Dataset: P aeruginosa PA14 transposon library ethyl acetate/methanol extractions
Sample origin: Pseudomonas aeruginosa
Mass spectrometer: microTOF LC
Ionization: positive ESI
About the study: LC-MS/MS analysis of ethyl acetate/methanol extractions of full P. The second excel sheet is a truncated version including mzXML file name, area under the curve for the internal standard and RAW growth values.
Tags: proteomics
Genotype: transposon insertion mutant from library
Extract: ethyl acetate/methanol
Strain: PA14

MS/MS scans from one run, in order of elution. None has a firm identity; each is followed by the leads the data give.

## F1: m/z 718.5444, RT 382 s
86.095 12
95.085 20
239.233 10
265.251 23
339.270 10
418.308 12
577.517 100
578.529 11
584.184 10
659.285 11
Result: C39H77NO8P+; most likely C39H76NO8P as [M+H]+. No structure assigned. Class: Glycerophospholipids. Confidence 0.78.
Peak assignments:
  578.529: C33H73NO4P+
  577.517: C37H69O4+
  418.308: C22H45NO4P+
  265.251: C18H33O+
  95.085: C7H11+
  86.095: C5H12N+

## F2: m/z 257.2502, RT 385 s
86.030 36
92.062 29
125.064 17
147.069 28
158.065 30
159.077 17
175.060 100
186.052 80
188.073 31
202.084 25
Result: Tentative composition C16H33O2+. This scan alone may not settle the call. Some main peaks are unassigned, so the spectrum may be mixed.

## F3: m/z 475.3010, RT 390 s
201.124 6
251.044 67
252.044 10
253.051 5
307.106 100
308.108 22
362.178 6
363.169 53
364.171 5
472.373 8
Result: C28H44O4P+; most likely C28H43O4P as [M+H]+. No structure assigned. Class: Organic phosphoric acids and derivatives. Confidence 0.86.
Peak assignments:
  363.169: C20H28O4P+
  307.106: C16H20O4P+
  251.044: C12H12O4P+
Chance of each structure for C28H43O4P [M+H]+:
  0.30 bis(2,4-ditert-butylphenyl) hydrogen phosphate, CC(C)(C)c1ccc(OP(=O)(O)Oc2ccc(C(C)(C)C)cc2C(C)(C)C)c(C(C)(C)C)c1
  0.07 bis(2,6-ditert-butylphenyl) hydrogen phosphate, CC(C)(C)c1cccc(C(C)(C)C)c1OP(=O)(O)Oc1c(C(C)(C)C)cccc1C(C)(C)C
  0.04 CC(C)(C)CC(C)(C)c1ccc(OP(=O)(O)Oc2ccc(C(C)(C)CC(C)(C)C)cc2)cc1
  0.03 bis(3,5-ditert-butylphenyl) hydrogen phosphate, CC(C)(C)c1cc(OP(=O)(O)Oc2cc(C(C)(C)C)cc(C(C)(C)C)c2)cc(C(C)(C)C)c1
  0.56 none of these

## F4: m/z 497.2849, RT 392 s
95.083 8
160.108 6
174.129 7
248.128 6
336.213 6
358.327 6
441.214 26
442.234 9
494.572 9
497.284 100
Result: Tentative composition C28H43NaO4P+. Another ion of the same compound would help confirm this.

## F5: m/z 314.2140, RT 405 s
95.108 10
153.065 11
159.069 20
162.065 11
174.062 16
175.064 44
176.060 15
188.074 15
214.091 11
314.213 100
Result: Tentative composition C20H28NO2+. This scan alone may not settle the call.

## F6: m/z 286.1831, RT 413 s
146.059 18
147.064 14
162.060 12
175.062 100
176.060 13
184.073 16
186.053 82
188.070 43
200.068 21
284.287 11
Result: Likely calcium adduct ion: CaC15H29NNa+. Confidence 0.79.

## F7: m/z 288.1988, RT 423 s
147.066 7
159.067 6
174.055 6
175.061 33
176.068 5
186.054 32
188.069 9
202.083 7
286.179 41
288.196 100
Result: Ion formula C18H26NO2+; adduct and structure open.

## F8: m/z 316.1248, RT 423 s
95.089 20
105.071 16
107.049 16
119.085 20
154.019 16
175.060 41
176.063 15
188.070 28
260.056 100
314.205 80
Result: Likely Bumetrizole, Cc1cc(-n2nc3ccc(Cl)cc3n2)c(O)c(C(C)(C)C)c1 or a close isomer (C17H18ClN3O, [M+H]+). This scan alone may not settle the call. Confidence 0.85.
Peak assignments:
  260.056: C13H11ClN3O+ (C4H8 lost)
  119.085: C9H11+
  107.049: C7H7O+
  105.071: C8H9+
Chance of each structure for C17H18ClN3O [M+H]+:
  0.45 Bumetrizole, Cc1cc(-n2nc3ccc(Cl)cc3n2)c(O)c(C(C)(C)C)c1
  0.55 none of these

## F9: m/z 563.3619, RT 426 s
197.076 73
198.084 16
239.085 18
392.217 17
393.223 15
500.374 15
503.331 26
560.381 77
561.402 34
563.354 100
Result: Tentative composition C30H52NaO8+. This scan alone may not settle the call.

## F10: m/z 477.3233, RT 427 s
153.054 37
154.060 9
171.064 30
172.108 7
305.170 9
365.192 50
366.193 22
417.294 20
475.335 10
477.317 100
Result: C26H46NaO6+; most likely C26H46O6 as [M+Na]+. No structure assigned. This scan alone may not settle the call. Confidence 0.78.
Peak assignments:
  477.317: precursor
  417.294: C24H42NaO4+ (C2H4O2 lost)
  365.192: C18H30NaO6+
  305.170: C16H26NaO4+

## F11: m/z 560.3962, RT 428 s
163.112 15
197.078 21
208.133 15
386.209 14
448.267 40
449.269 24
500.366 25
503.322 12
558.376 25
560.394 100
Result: C31H55NNaO6+; most likely C31H55NO6 as [M+Na]+. No structure assigned. This scan alone may not settle the call. Confidence 0.72.
Peak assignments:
  560.394: precursor
  500.366: C29H51NNaO4+ (C2H4O2 lost)
  448.267: C23H39NNaO6+
  197.078: C8H14NaO4+
  163.112: C11H15O+

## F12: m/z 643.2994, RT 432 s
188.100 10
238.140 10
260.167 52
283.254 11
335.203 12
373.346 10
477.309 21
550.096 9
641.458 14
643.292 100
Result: C33H50NaO7P2+; most likely C33H50O7P2 as [M+Na]+. No structure assigned. Another ion of the same compound would help confirm this. Confidence 0.75.

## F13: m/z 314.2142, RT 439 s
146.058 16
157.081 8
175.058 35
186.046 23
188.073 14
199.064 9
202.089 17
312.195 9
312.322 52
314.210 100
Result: Tentative composition C20H28NO2+. This scan alone may not settle the call. Some main peaks are unassigned, so the spectrum may be mixed.

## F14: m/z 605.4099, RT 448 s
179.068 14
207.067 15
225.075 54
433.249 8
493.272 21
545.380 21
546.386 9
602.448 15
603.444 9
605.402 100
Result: Tentative composition C33H58NaO8+. Confidence 0.63.
Peak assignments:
  605.402: precursor
  545.380: C31H54NaO6+ (C2H4O2 lost)
  493.272: C25H42NaO8+
  207.067: C11H11O4+

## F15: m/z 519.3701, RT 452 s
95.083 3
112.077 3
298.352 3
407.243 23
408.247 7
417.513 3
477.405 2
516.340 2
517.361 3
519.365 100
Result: Tentative composition C29H52NaO6+. This scan alone may not settle the call. Confidence 0.73.
Peak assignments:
  407.243: C21H36NaO6+

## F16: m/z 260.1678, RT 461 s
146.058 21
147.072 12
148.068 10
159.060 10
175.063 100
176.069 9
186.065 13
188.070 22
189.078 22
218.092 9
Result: C16H22NO2+; most likely C16H21NO2 as [M+H]+. No structure assigned. Confidence 0.74.
Peak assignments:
  188.070: C11H10NO2+ (C5H12 lost)
  146.058: C9H8NO+
Chance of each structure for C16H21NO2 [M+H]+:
  0.37 2-heptyl-3-hydroxy-4(1H)-Quinolone, CCCCCCCc1nc2ccccc2c(O)c1O
  0.63 none of these

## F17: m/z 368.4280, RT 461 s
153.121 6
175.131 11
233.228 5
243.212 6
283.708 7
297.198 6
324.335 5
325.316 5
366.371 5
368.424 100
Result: Tentative composition C25H54N+. This scan alone may not settle the call.

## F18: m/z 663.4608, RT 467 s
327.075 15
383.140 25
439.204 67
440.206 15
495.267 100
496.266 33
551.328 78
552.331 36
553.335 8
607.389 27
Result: [M+H]+ of C42H63O4P, probably Tris(2,4-di-tert-butylphenyl)phosphate, CC(C)(C)c1ccc(OP(=O)(Oc2ccc(C(C)(C)C)cc2C(C)(C)C)Oc2ccc(C(C)(C)C)cc2C(C)(C)C)c(C(C)(C)C)c1. Class: Organic phosphoric acids and derivatives. Confidence 0.84.
Peak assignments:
  607.389: C38H56O4P+ (C4H8 lost)
  551.328: C34H48O4P+
  495.267: C30H40O4P+
  439.204: C26H32O4P+
  383.140: C22H24O4P+
  327.075: C18H16O4P+
Chance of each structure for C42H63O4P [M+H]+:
  0.84 Tris(2,4-di-tert-butylphenyl)phosphate, CC(C)(C)c1ccc(OP(=O)(Oc2ccc(C(C)(C)C)cc2C(C)(C)C)Oc2ccc(C(C)(C)C)cc2C(C)(C)C)c(C(C)(C)C)c1
  0.16 none of these

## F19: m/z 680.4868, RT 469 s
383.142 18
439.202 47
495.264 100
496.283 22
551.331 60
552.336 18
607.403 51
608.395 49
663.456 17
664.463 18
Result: Tentatively Tris(2,4-di-tert-butylphenyl)phosphate, CC(C)(C)c1ccc(OP(=O)(Oc2ccc(C(C)(C)C)cc2C(C)(C)C)Oc2ccc(C(C)(C)C)cc2C(C)(C)C)c(C(C)(C)C)c1 (C42H63O4P, [M+NH4]+). This scan alone may not settle the call. Confidence 0.63.
Peak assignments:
  663.456: C42H64O4P+ (NH3 lost)
  551.331: C34H48O4P+
  495.264: C30H40O4P+
  439.202: C26H32O4P+
  383.142: C22H24O4P+
Chance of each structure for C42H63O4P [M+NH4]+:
  0.63 Tris(2,4-di-tert-butylphenyl)phosphate, CC(C)(C)c1ccc(OP(=O)(Oc2ccc(C(C)(C)C)cc2C(C)(C)C)Oc2ccc(C(C)(C)C)cc2C(C)(C)C)c(C(C)(C)C)c1
  0.37 none of these

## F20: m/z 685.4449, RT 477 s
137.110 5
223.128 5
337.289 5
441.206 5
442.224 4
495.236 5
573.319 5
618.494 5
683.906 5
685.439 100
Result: Tentative composition C42H63NaO4P+. Another ion of the same compound would help confirm this.

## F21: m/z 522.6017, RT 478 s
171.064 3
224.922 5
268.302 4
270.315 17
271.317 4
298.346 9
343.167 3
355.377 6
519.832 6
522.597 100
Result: Tentative composition C36H76N+.

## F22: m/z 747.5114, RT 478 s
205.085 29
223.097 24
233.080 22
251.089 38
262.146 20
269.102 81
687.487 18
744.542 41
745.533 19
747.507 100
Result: Tentative composition C43H71O10+. This scan alone may not settle the call. Confidence 0.81.
Peak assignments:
  747.507: precursor
  687.487: C41H67O8+ (C2H4O2 lost)
  269.102: C13H17O6+
  251.089: C13H15O5+
  233.080: C13H13O4+
  223.097: C12H15O4+
  205.085: C12H13O3+

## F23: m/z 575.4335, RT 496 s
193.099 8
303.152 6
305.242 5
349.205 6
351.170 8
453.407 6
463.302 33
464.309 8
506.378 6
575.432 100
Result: Tentative composition C33H60NaO6+. This scan alone may not settle the call. Confidence 0.69.
Peak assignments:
  575.432: precursor
  463.302: C25H44NaO6+
  305.242: C18H34NaO2+
Chance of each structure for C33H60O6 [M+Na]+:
  0.19 tris(2-ethylhexyl) cyclohexane-1,2,4-tricarboxylate, CCCCC(CC)COC(=O)C1CCC(C(=O)OCC(CC)CCCC)C(C(=O)OCC(CC)CCCC)C1
  0.06 tris(2-ethylhexyl) cyclohexane-1,3,5-tricarboxylate, CCCCC(CC)COC(=O)C1CC(C(=O)OCC(CC)CCCC)CC(C(=O)OCC(CC)CCCC)C1
  0.75 none of these

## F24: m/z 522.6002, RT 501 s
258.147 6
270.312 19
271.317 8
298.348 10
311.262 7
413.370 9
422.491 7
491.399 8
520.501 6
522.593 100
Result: Tentative composition C36H76N+. This scan alone may not settle the call.

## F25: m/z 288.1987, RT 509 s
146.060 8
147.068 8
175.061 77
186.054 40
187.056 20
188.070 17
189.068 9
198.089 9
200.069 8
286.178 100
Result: Ion formula C18H26NO2+; adduct and structure open.

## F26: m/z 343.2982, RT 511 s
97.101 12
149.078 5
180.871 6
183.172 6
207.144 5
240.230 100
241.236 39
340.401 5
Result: Tentative composition C19H39N2O3+. This scan alone may not settle the call. Confidence 0.69.
Peak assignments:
  240.230: C15H30NO+
  183.172: C12H23O+
  97.101: C7H13+
